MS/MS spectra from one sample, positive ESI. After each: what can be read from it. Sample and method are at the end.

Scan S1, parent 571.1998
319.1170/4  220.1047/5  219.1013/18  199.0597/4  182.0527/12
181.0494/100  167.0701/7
Fragments: 219.1013 C13H15O3+, 181.0494 C9H9O4+. Ion C26H35O14+, likely [M+H]+ of C26H34O14; structure open. Observed at 2.3 min.

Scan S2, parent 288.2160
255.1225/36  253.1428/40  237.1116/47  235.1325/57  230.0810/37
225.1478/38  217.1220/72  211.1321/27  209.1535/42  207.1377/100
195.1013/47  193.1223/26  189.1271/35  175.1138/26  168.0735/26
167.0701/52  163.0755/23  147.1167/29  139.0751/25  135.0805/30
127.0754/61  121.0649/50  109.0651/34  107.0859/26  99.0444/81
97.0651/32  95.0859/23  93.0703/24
Tentative composition C15H30NO4+. A better scan would help confirm this. Observed at 2.3 min.

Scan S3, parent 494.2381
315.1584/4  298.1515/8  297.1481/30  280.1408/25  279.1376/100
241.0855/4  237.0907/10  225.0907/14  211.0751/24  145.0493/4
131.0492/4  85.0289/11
Peaks explained: 297.1481 C19H21O3+, 225.0907 C15H13O2+, 211.0751 C14H11O2+. Ion C25H36NO9+, likely [M+NH4]+ of C25H32O9; structure open. Observed at 2.4 min.

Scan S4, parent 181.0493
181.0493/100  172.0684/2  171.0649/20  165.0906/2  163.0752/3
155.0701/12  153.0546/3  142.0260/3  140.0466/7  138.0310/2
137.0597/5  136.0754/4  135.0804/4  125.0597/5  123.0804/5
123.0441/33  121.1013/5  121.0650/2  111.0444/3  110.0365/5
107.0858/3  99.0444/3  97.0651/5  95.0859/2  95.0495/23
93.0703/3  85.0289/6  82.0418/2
Losses from the precursor: CO2 to 137.0597, C3H2O3 to 95.0495. Fragments: 123.0441 C7H7O2+, 95.0495 C6H7O+. [M+H-H2O]+ of C9H10O5; probably Syringic acid, COc1cc(C(=O)O)cc(OC)c1O or a near isomer. Observed at 2.4 min.
Structure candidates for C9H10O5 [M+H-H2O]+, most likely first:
  0.41 Syringic acid, COc1cc(C(=O)O)cc(OC)c1O
  0.59 none of these

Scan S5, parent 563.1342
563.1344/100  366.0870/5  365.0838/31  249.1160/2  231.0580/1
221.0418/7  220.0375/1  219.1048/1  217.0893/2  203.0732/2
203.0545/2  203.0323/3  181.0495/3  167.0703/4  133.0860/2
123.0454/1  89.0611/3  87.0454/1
[M+Na]+ of C24H28O14; a weak lead is COc1cc(C(=O)OCC2OC(Oc3c(OC)cc(C(=O)O)cc3OC)C(O)C(O)C2O)cc(OC)c1O or something close to it. Observed at 2.4 min.
Structure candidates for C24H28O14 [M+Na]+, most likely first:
  0.38 COc1cc(C(=O)OCC2OC(Oc3c(OC)cc(C(=O)O)cc3OC)C(O)C(O)C2O)cc(OC)c1O
  0.21 COc1cc(C(=O)OCC2OC(OC(=O)c3cc(OC)c(O)c(OC)c3)C(O)C(O)C2O)cc(OC)c1O
  0.41 none of these

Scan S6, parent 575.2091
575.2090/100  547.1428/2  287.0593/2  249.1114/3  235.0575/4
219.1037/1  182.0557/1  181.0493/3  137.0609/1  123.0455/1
Ion C27H36NaO12+, likely [M+Na]+ of C27H36O12; structure open. A better scan would help confirm this. Observed at 2.4 min.
Structure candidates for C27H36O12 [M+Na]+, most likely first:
  0.08 Lyoniside, COc1cc(C2c3c(cc(OC)c(O)c3OC)CC(CO)C2COC2OCC(O)C(O)C2O)cc(OC)c1O
  0.03 COc1cc(C2c3c(cc(OC)c(O)c3OC)CC(CO)C2COC2OC(CO)C(O)C(O)C2O)ccc1O
  0.89 none of these

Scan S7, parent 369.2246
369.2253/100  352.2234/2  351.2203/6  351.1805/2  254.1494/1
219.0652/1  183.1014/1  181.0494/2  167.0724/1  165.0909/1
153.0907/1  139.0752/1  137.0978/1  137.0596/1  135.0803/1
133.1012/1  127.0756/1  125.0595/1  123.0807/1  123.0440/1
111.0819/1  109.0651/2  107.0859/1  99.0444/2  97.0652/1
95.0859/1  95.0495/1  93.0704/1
Tentative composition C18H34NaO6+. A better scan would help confirm this. Observed at 2.4 min.

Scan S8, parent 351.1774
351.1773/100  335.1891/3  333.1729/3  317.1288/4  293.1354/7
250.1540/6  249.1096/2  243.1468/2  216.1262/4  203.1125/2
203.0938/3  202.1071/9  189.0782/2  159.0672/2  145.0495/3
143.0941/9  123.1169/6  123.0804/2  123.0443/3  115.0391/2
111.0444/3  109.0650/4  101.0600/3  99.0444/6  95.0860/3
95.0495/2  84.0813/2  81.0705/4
Small ions: 123.1169 C9H15+, 123.0443 C7H7O2+, 111.0444 C6H7O2+, 109.0650 C7H9O+, 101.0600 C5H9O2+, 99.0444 C5H7O2+, 95.0860 C7H11+, 81.0705 C6H9+. Observed at 2.4 min.

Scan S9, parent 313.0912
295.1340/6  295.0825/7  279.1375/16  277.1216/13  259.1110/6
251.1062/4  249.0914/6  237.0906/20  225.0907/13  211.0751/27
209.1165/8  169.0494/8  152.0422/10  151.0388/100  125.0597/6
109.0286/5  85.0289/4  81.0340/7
Losses from the precursor: C6H10O5 to 151.0388. Main product ions: 169.0494 C8H9O4+, 151.0388 C8H7O3+, 81.0340 C5H5O+. Tentative composition C14H17O8+. Some main peaks are unassigned, so the spectrum may be mixed. Observed at 2.4 min.

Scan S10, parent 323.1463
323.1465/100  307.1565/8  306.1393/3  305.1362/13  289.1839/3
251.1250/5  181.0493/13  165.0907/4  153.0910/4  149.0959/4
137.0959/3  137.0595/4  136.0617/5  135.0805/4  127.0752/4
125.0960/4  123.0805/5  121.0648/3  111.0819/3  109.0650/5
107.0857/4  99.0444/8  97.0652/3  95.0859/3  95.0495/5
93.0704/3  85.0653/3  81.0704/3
Losses from the precursor: H2O to 305.1362. Ion C15H24NaO6+, likely [M+Na]+ of C15H24O6; structure open. A better scan would help confirm this. Observed at 2.4 min.

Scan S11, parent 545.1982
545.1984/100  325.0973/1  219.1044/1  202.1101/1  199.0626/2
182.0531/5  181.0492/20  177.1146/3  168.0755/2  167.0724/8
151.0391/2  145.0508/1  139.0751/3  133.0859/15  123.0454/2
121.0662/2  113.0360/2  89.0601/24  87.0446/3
Fragments: 181.0492 C9H9O4+, 151.0391 C8H7O3+, 139.0751 C8H11O2+, 133.0859 C6H13O3+, 89.0601 C4H9O2+, 87.0446 C4H7O2+. Tentative composition C26H34NaO11+. Observed at 2.4 min.

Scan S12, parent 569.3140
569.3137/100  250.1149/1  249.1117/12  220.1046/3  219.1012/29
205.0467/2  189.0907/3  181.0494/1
Likely dodecaethylene glycol, OCCOCCOCCOCCOCCOCCOCCOCCOCCOCCOCCOCCO (C24H50O13, [M+Na]+). This ion alone may not settle the call. Observed at 2.4 min.

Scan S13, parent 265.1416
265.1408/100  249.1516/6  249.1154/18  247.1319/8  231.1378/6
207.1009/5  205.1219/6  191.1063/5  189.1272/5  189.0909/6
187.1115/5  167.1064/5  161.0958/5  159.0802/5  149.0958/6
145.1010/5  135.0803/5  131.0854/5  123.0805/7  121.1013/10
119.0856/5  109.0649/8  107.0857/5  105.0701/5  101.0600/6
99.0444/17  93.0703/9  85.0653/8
Losses from the precursor: H2O to 247.1319, C2H4O2 to 205.1219. Tentative composition C13H22NaO4+. This ion alone may not settle the call. Observed at 2.4 min.

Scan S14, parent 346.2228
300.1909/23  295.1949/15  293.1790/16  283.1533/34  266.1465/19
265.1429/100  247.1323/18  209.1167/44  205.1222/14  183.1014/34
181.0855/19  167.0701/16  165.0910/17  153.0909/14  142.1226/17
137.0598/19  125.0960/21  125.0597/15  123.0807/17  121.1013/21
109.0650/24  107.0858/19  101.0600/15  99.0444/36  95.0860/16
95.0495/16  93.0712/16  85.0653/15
Tentative composition C17H32NO6+. The call may need more than this one scan. Observed at 2.5 min.

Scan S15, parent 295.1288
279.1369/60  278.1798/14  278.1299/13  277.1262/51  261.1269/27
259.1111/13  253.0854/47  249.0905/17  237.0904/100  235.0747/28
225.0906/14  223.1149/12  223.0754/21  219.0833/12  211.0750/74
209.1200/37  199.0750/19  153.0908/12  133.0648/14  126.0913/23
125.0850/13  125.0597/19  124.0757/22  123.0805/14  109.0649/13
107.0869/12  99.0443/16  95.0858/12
Small ions: 126.0913 C7H12NO+, 125.0597 C7H9O2+, 124.0757 C7H10NO+, 109.0649 C7H9O+, 99.0443 C5H7O2+, 95.0858 C7H11+. Observed at 2.5 min.

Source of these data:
Source given for the study: drinking fountain
MS platform: Q Exactive
Preparation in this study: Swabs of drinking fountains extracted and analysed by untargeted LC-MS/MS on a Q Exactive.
Material: drinking fountain swab
Setting: public drinking fountain
Dataset: Wide MS Course Human Habitat Group 5
